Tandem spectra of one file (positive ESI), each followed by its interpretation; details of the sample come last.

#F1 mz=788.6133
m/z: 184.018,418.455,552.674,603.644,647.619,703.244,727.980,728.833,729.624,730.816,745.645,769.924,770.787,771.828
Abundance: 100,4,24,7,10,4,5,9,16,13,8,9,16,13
Ion formula probably C44H87NO8P+. Some main peaks are unassigned, so the spectrum may be mixed. Elutes at 76.8 min.

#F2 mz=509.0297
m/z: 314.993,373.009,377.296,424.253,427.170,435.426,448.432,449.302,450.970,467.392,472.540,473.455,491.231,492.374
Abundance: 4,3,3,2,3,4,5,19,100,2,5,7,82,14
Likely inorganic or metal-containing ion. This scan alone may not settle the call. Elutes at 76.9 min.

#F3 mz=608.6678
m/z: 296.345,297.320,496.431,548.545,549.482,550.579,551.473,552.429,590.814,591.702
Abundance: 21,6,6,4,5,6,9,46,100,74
Likely inorganic or metal-containing ion. Elutes at 77.0 min.

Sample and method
Species: Homo sapiens
Instrument: LTQ Orbitrap Velos
Preparation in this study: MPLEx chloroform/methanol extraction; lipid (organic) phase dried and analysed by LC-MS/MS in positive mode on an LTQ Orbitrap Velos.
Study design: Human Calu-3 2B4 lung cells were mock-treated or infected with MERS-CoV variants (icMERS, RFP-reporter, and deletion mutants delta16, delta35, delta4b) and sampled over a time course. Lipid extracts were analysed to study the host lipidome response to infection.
This injection: method: lipidomics, positive mode; time: 12 hours; material: Calu-3 2B4 cells; treatment: icMERS-CoV infection
Title: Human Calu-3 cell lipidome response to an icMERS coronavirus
